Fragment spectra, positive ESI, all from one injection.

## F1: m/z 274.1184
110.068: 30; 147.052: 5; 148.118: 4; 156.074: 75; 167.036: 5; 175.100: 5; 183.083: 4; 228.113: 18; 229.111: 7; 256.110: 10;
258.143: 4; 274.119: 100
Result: Ion formula C14H16N3O3+; adduct and structure open. A better scan would help confirm this. RT = 77 s

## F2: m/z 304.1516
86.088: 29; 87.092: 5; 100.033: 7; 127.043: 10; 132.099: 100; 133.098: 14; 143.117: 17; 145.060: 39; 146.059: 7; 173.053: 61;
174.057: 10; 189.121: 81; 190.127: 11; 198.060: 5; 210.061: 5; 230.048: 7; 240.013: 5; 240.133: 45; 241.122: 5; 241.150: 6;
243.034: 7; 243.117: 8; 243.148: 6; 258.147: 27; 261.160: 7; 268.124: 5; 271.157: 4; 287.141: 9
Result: Precursor loses CH2O2 to 258.147. RT = 77 s

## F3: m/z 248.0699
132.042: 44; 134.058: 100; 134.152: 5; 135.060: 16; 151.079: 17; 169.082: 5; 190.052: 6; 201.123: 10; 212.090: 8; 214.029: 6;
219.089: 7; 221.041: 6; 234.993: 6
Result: Candidate ion formulas, none certain: C8H14N3O4S+ (score 0.09, explains 45%). RT = 78 s

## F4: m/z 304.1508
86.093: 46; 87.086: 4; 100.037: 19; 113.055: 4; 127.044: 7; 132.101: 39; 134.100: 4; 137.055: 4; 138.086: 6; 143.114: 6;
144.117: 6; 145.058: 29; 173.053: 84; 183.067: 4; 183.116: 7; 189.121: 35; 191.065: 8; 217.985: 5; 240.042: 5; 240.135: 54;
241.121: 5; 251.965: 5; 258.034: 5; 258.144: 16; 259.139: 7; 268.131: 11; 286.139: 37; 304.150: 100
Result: Ion formula C12H22N3O6+; adduct and structure open. A better scan would help confirm this. RT = 78 s

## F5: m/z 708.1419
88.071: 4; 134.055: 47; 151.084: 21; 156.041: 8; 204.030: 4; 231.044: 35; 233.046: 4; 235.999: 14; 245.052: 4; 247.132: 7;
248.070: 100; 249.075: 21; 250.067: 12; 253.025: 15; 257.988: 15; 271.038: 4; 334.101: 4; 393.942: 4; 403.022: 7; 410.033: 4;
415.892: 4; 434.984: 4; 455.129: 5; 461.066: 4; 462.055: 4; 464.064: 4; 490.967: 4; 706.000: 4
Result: Candidate ion formulas, none certain: C22H36N3O19P2+ (score 0.33, explains 97%). RT = 78 s

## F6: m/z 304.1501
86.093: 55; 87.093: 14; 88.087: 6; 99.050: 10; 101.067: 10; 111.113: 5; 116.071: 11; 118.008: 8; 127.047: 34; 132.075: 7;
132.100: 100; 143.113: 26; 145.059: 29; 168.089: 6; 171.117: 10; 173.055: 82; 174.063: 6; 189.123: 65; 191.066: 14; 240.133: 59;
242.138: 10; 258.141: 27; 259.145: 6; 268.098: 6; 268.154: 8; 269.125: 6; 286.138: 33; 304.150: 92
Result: Ion C12H22N3O6+, likely [M+H]+ of C12H21N3O6; structure open. RT = 79 s

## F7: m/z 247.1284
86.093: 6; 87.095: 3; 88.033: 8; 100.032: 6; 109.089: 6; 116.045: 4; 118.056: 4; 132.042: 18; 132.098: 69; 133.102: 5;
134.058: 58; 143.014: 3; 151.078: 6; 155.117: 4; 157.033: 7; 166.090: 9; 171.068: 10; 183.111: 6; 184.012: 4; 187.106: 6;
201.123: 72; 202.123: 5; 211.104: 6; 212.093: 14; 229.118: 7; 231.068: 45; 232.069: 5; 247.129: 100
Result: Tentative composition C10H19N2O5+. RT = 81 s

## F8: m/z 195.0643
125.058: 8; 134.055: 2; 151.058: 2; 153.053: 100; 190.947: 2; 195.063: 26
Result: Ion formula C10H11O4+; adduct and structure open. A better scan would help confirm this. Much of the strong signal is not assigned to this ion. RT = 82 s

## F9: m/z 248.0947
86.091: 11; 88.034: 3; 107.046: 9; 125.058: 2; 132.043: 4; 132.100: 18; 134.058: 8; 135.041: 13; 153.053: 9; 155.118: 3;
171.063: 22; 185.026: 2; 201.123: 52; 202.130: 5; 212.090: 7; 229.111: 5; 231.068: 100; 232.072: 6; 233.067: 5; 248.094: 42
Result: Tentative composition C10H18NO4S+. A better scan would help confirm this. RT = 83 s

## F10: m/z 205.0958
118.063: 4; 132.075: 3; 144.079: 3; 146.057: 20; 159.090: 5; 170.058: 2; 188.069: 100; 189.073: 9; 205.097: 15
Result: Tentative composition C11H13N2O2+. A better scan would help confirm this. Estimated probability 0.59. RT = 83 s.
Fragment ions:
- 159.090 C10H11N2+ (CH2O2 lost)
- 188.069 C11H10NO2+ (NH3 lost)
- 205.097 C11H13N2O2+ precursor

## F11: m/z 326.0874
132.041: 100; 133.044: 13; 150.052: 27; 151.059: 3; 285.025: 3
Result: Tentative composition C14H16NO8+. Likely class: Organooxygen compounds. Estimated probability 0.64. RT = 84 s

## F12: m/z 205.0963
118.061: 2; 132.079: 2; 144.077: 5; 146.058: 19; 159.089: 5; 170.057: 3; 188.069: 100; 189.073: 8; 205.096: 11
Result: Tentative composition C11H13N2O2+. A better scan would help confirm this. Estimated probability 0.60. RT = 86 s.
Fragment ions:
- 188.069 C11H10NO2+ (NH3 lost)
- 205.096 C11H13N2O2+ precursor

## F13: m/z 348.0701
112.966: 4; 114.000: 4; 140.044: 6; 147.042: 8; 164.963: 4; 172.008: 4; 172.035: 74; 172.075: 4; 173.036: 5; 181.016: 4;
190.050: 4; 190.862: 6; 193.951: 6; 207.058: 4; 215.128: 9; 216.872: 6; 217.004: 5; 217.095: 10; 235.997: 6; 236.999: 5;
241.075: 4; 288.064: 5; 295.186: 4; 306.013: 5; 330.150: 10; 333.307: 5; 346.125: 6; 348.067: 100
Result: Tentative composition C14H15NNaO8+. This ion alone may not settle the call. RT = 89 s

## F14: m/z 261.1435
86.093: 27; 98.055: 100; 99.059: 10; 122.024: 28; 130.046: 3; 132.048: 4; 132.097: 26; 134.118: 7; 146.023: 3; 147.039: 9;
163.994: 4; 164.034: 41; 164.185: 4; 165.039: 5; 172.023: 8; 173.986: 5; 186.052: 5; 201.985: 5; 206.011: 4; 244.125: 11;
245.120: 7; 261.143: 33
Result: Ion formula C11H21N2O5+; adduct and structure open. A better scan would help confirm this. Much of the strong signal is not assigned to this ion. RT = 89 s

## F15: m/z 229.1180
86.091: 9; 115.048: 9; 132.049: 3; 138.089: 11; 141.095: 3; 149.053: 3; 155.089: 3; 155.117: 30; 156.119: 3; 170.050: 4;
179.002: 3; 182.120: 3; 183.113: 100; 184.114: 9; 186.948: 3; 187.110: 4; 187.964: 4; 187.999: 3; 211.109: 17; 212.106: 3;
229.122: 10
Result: Ion C10H17N2O4+, likely [M+H]+ of C10H16N2O4; structure open. Estimated probability 0.83. RT = 89 s.
Fragment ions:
- 155.117 C8H15N2O+ (C2H2O3 lost)
- 183.113 C9H15N2O2+ (CH2O2 lost)

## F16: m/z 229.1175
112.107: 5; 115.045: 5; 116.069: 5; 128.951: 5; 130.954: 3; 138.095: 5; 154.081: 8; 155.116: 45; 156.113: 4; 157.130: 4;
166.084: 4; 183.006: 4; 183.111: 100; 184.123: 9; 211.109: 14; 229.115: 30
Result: Tentative composition C10H17N2O4+. Estimated probability 0.75. RT = 90 s.
Fragment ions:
- 116.069 C5H10NO2+
- 183.111 C9H15N2O2+ (CH2O2 lost)
- 229.115 C10H17N2O4+ precursor

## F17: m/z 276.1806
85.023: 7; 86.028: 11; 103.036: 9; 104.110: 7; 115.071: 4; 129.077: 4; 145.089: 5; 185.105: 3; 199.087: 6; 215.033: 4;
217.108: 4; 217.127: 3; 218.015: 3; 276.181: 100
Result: Ion formula C13H26NO5+; adduct and structure open. A better scan would help confirm this. RT = 90 s

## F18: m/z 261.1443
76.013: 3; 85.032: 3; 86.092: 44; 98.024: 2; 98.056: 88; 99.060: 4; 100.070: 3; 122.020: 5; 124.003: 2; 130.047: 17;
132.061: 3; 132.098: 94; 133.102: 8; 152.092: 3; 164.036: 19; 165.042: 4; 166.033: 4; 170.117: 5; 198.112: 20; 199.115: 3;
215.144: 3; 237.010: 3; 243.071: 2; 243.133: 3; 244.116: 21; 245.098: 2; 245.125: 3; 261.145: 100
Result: Ion formula C11H21N2O5+; adduct and structure open. RT = 91 s

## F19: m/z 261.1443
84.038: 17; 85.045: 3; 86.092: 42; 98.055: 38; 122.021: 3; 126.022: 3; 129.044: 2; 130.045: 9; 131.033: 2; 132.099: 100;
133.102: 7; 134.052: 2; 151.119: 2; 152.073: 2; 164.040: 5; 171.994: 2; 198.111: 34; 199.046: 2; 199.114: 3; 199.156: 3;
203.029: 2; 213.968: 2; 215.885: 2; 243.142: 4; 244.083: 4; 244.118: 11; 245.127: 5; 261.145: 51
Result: Ion formula C11H21N2O5+; adduct and structure open. A better scan would help confirm this. RT = 92 s

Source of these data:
Source: Homo sapiens
Mass spectrometer: maXis
Clinical group: healthy
Material: urine
Data set: DrugMetabolism
